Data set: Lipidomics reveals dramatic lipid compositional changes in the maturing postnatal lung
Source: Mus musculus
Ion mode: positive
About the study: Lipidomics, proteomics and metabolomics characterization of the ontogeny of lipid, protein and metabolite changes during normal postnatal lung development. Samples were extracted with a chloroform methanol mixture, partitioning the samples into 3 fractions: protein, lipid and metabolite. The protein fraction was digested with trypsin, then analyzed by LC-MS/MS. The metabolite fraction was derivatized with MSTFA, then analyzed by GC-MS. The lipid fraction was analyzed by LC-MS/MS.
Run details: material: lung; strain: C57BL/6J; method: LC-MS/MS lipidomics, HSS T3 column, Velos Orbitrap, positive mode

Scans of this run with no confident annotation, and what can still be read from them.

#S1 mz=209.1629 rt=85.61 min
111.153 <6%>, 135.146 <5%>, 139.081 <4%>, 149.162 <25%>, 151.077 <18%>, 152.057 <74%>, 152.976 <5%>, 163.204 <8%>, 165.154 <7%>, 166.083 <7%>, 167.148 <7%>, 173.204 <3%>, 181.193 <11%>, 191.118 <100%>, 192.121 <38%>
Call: Composition C12H21N2O+; not identified further. This scan alone may not settle the call. Some main peaks are unassigned, so the spectrum may be mixed.

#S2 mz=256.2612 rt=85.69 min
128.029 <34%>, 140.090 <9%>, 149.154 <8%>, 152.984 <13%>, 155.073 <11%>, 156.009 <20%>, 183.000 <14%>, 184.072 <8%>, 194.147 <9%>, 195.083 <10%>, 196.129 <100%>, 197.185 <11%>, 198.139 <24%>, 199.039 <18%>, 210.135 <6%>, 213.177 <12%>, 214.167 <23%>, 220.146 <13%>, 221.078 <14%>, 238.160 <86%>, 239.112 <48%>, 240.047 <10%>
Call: Ion formula probably C16H34NO+. Some main peaks are unassigned, so the spectrum may be mixed.

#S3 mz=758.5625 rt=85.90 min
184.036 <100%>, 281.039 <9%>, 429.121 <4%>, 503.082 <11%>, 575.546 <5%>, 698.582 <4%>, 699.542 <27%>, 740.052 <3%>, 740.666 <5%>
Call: A weak lead: PC 34:2, C42H80NO8P, [M+H]+. Estimated probability 0.55.

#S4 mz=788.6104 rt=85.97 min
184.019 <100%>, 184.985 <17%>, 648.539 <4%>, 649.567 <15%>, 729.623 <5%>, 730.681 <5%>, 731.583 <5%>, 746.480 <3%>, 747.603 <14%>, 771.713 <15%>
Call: Ion formula probably C44H87NO8P+. Some main peaks are unassigned, so the spectrum may be mixed.

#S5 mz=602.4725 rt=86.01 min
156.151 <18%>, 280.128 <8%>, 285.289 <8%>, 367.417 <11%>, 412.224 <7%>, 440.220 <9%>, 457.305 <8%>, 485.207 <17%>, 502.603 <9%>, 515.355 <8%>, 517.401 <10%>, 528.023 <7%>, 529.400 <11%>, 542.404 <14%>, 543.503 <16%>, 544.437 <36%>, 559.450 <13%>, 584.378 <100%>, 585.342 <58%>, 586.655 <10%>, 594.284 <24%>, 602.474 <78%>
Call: Ion formula probably C37H64NO5+. This scan alone may not settle the call.

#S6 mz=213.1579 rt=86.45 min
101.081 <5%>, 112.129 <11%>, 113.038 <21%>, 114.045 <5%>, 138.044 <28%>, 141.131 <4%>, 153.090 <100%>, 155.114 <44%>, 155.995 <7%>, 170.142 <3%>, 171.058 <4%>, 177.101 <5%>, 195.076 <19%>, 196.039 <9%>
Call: Ion formula probably C11H21N2O2+. Estimated probability 0.58.

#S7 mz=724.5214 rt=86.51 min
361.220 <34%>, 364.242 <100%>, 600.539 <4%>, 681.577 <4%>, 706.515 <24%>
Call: Losses from the precursor: H2O to 706.515. Composition C41H75NO7P+; not identified further. This scan alone may not settle the call.

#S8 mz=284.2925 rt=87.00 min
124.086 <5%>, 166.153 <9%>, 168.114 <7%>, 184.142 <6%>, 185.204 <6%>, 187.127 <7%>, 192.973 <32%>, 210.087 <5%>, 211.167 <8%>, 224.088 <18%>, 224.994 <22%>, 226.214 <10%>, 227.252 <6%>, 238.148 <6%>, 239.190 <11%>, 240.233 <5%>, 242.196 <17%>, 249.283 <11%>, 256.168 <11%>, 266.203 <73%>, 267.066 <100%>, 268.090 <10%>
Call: Ion formula probably C18H38NO+. Some main peaks are unassigned, so the spectrum may be mixed.

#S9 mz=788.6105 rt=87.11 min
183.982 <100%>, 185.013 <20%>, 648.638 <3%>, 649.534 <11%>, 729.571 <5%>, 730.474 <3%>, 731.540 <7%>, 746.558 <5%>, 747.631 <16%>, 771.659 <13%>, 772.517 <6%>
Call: Ion formula probably C44H87NO8P+. Some main peaks are unassigned, so the spectrum may be mixed.

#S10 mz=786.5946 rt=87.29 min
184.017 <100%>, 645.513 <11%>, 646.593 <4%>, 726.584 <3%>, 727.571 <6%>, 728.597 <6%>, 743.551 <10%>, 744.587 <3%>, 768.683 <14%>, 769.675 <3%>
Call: Ion formula probably C44H85NO8P+.

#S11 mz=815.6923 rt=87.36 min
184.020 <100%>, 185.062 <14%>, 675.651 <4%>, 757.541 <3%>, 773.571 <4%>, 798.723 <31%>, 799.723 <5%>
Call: Ion formula probably C47H96N2O6P+. This ion alone may not settle the call.

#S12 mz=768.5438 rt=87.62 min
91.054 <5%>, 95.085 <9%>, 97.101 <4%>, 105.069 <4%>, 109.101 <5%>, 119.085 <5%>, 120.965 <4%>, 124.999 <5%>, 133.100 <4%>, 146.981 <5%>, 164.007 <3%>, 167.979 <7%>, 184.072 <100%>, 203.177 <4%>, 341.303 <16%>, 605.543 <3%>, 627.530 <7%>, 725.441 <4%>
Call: Low-mass fragments fit 119.085 C9H11+, 95.085 C7H11+. Formula: undetermined. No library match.

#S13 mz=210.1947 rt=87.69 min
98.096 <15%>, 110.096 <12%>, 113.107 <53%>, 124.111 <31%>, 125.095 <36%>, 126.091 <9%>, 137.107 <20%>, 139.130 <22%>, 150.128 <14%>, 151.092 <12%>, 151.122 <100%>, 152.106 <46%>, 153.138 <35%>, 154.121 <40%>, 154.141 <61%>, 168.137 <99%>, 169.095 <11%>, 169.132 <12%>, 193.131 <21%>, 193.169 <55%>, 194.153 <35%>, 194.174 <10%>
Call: Losses from the precursor: NH3 to 193.169, C3H9N to 151.122. Composition C12H24N3+; not identified further. This scan alone may not settle the call.

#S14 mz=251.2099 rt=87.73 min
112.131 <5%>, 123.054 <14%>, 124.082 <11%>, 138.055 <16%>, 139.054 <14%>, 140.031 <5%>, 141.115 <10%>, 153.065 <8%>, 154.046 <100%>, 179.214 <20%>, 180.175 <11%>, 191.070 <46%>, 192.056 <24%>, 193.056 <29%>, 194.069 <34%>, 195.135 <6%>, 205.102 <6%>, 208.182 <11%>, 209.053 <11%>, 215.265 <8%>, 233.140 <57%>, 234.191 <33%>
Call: Formula: undetermined. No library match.

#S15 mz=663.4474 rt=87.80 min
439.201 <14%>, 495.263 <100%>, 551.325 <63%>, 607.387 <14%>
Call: Losses from the precursor: C4H8 to 607.387. [M+H]+ of C42H63O4P; probably Tris(2,4-di-tert-butylphenyl)phosphate, CC(C)(C)c1ccc(OP(=O)(Oc2ccc(C(C)(C)C)cc2C(C)(C)C)Oc2ccc(C(C)(C)C)cc2C(C)(C)C)c(C(C)(C)C)c1 or a near isomer. Likely class: Organic phosphoric acids and derivatives. Estimated probability 0.75.
Candidates for C42H63O4P [M+H]+, with the chance of each: 0.40 Tris(2,4-di-tert-butylphenyl)phosphate, CC(C)(C)c1ccc(OP(=O)(Oc2ccc(C(C)(C)C)cc2C(C)(C)C)Oc2ccc(C(C)(C)C)cc2C(C)(C)C)c(C(C)(C)C)c1 | 0.04 tris(3,5-ditert-butylphenyl) phosphate, CC(C)(C)c1cc(OP(=O)(Oc2cc(C(C)(C)C)cc(C(C)(C)C)c2)Oc2cc(C(C)(C)C)cc(C(C)(C)C)c2)cc(C(C)(C)C)c1 | 0.56 other
